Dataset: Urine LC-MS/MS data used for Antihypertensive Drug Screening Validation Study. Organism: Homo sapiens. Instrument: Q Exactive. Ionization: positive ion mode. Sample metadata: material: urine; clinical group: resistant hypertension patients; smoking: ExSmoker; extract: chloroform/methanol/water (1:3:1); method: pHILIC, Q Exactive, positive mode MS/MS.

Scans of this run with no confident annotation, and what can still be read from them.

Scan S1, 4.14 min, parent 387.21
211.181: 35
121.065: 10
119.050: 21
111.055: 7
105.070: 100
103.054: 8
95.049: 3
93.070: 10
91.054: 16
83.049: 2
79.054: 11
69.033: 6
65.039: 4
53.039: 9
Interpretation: Low-mass fragments fit 121.065 C8H9O+, 111.055 C5H7N2O+, 105.070 C8H9+, 103.054 C8H7+, 93.070 C7H9+, 91.054 C7H7+, 79.054 C6H7+, 69.033 C4H5O+, 53.039 C4H5+.

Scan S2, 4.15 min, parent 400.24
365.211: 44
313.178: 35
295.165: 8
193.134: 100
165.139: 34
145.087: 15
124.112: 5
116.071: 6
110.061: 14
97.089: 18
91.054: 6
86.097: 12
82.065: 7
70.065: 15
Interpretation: Low-mass fragments fit 165.139 C10H17N2+, 116.071 C5H10NO2+, 91.054 C7H7+, 86.097 C5H12N+, 82.065 C5H8N+, 70.065 C4H8N+.

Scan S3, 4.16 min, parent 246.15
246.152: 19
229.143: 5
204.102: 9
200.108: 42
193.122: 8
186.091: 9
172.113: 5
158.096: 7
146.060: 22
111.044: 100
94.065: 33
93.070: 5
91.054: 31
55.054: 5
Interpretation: Low-mass fragments fit 158.096 C11H12N+, 111.044 C6H7O2+, 94.065 C6H8N+, 93.070 C7H9+, 91.054 C7H7+, 55.054 C4H7+.

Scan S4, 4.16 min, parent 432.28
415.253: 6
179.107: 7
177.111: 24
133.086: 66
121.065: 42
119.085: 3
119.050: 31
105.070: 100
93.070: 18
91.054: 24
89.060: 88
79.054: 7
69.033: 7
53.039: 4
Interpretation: Low-mass fragments fit 133.086 C6H13O3+, 121.065 C8H9O+, 105.070 C8H9+, 93.070 C7H9+, 91.054 C7H7+, 89.060 C4H9O2+, 79.054 C6H7+, 69.033 C4H5O+.

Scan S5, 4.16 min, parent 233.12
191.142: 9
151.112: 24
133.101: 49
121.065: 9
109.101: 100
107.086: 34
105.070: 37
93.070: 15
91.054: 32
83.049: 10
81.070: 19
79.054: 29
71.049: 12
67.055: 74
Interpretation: Low-mass fragments fit 109.101 C8H13+, 83.049 C5H7O+, 81.070 C6H9+, 71.049 C4H7O+, 67.055 C5H7+.

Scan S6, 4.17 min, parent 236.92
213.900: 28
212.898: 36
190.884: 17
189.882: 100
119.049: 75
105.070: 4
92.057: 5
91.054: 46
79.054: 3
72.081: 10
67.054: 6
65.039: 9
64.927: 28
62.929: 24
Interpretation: Reads as inorganic or metal-containing ion. A better scan would help confirm this.

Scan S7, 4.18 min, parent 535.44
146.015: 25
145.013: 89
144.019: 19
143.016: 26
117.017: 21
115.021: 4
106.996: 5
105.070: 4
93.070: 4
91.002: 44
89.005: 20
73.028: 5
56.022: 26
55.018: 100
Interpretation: Low-mass fragments fit 73.028 C3H5O2+, 55.018 C3H3O+.

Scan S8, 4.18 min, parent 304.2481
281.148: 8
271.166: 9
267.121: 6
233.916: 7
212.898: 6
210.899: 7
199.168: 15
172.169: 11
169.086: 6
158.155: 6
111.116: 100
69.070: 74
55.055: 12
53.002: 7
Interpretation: Low-mass fragments fit 111.116 C8H15+, 69.070 C5H9+.

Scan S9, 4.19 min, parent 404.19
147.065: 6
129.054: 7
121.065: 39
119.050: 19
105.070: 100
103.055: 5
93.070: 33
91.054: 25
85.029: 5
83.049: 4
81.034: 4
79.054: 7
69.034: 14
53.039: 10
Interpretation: Low-mass fragments fit 129.054 C6H9O3+, 121.065 C8H9O+, 105.070 C8H9+, 103.055 C8H7+, 93.070 C7H9+, 91.054 C7H7+, 85.029 C4H5O2+, 79.054 C6H7+, 69.034 C4H5O+, 53.039 C4H5+.

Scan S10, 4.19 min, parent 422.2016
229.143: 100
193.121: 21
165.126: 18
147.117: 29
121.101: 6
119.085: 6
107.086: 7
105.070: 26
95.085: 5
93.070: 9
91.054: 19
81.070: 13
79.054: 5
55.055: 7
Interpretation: Low-mass fragments fit 147.117 C11H15+, 121.101 C9H13+, 119.085 C9H11+, 107.086 C8H11+, 105.070 C8H9+, 95.085 C7H11+, 93.070 C7H9+, 91.054 C7H7+, 81.070 C6H9+, 79.054 C6H7+, 55.055 C4H7+.

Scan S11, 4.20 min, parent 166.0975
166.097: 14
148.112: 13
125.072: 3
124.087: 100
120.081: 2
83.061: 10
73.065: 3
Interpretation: Low-mass fragments fit 124.087 C6H10N3+, 83.061 C4H7N2+.

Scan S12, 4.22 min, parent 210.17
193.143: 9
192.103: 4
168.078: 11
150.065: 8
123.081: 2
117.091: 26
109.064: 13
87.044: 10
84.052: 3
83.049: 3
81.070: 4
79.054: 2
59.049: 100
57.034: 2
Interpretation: Not annotated.

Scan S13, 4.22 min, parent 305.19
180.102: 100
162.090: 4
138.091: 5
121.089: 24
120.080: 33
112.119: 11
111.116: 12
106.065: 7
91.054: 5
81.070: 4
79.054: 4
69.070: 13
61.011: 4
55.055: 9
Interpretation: Low-mass fragments fit 111.116 C8H15+, 69.070 C5H9+, 55.055 C4H7+.

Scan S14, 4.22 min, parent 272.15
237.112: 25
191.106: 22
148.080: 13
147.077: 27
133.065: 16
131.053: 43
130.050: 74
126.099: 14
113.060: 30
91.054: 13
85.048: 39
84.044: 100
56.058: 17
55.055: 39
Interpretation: Low-mass fragments fit 130.050 C5H8NO3+, 113.060 C6H9O2+, 91.054 C7H7+, 84.044 C4H6NO+, 55.055 C4H7+.

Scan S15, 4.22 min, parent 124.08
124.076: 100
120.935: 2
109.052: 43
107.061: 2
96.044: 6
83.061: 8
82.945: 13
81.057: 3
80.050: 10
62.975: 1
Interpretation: No annotation.

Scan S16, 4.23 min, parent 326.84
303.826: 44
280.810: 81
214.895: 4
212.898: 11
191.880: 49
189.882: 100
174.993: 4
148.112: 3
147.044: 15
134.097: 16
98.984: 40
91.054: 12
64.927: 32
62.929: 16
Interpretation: Reads as inorganic or metal-containing ion.

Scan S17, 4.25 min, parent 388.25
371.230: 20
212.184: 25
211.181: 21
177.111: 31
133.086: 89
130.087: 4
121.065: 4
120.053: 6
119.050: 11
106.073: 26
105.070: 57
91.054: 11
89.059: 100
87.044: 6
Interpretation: Low-mass fragments fit 133.086 C6H13O3+, 105.070 C8H9+, 91.054 C7H7+, 89.059 C4H9O2+, 87.044 C4H7O2+.

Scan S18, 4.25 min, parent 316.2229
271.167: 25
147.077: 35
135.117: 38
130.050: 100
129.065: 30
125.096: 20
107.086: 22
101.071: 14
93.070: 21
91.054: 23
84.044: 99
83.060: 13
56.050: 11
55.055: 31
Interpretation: Low-mass fragments fit 147.077 C5H11N2O3+, 135.117 C10H15+, 130.050 C5H8NO3+, 125.096 C8H13O+, 107.086 C8H11+, 101.071 C4H9N2O+, 93.070 C7H9+, 91.054 C7H7+, 84.044 C4H6NO+, 83.060 C4H7N2+, 56.050 C3H6N+, 55.055 C4H7+.

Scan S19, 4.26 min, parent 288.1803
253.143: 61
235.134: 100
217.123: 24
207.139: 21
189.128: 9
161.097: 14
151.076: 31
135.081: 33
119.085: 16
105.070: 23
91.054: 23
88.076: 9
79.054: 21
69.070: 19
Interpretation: Low-mass fragments fit 88.076 C4H10NO+, 79.054 C6H7+, 69.070 C5H9+.

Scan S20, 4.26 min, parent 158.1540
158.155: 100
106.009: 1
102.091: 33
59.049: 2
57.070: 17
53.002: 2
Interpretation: Low-mass fragments fit 102.091 C5H12NO+, 59.049 C3H7O+, 57.070 C4H9+.

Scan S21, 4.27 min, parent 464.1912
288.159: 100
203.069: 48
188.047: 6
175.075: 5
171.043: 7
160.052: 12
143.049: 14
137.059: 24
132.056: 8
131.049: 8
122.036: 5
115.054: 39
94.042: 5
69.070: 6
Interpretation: Low-mass fragments fit 143.049 C10H7O+, 131.049 C9H7O+, 115.054 C9H7+, 69.070 C5H9+.

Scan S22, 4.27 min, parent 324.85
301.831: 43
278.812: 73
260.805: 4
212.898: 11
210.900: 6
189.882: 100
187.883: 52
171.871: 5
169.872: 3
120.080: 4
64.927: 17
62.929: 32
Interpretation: Reads as inorganic or metal-containing ion.

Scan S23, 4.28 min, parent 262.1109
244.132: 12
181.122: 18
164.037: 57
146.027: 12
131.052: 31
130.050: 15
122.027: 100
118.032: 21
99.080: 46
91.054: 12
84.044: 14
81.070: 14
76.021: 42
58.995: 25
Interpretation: Low-mass fragments fit 130.050 C5H8NO3+, 99.080 C6H11O+, 91.054 C7H7+, 84.044 C4H6NO+, 81.070 C6H9+.

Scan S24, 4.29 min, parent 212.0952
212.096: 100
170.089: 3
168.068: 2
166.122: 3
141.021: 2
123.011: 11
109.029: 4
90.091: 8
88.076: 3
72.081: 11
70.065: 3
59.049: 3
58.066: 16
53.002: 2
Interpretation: Low-mass fragments fit 90.091 C4H12NO+, 88.076 C4H10NO+, 72.081 C4H10N+, 70.065 C4H8N+, 59.049 C3H7O+, 58.066 C3H8N+.

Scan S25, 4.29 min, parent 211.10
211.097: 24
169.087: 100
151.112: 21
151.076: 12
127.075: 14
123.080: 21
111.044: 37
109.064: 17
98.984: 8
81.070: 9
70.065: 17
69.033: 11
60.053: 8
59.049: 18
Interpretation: Low-mass fragments fit 81.070 C6H9+, 70.065 C4H8N+, 59.049 C3H7O+.

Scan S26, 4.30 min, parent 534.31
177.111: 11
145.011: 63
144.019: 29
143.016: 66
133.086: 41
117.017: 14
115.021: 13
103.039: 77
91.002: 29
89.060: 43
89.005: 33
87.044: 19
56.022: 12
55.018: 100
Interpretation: Low-mass fragments fit 133.086 C6H13O3+, 103.039 C4H7O3+, 89.060 C4H9O2+, 87.044 C4H7O2+, 55.018 C3H3O+.

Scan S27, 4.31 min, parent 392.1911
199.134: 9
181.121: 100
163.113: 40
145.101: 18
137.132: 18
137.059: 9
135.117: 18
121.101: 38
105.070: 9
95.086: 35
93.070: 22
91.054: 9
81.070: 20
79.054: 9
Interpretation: Low-mass fragments fit 145.101 C11H13+, 137.132 C10H17+, 135.117 C10H15+, 121.101 C9H13+, 105.070 C8H9+, 95.086 C7H11+, 93.070 C7H9+, 91.054 C7H7+, 81.070 C6H9+, 79.054 C6H7+.

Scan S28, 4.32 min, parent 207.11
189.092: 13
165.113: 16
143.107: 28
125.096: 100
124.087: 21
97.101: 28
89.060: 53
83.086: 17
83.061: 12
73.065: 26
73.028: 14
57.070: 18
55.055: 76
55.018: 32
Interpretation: Low-mass fragments fit 143.107 C8H15O2+, 97.101 C7H13+, 89.060 C4H9O2+, 83.086 C6H11+, 83.061 C4H7N2+, 73.065 C4H9O+, 73.028 C3H5O2+, 57.070 C4H9+, 55.055 C4H7+, 55.018 C3H3O+.

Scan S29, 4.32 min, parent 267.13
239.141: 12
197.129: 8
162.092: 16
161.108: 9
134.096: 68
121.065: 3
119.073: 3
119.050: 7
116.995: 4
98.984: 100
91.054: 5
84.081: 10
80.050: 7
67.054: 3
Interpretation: Low-mass fragments fit 84.081 C5H10N+, 80.050 C5H6N+.
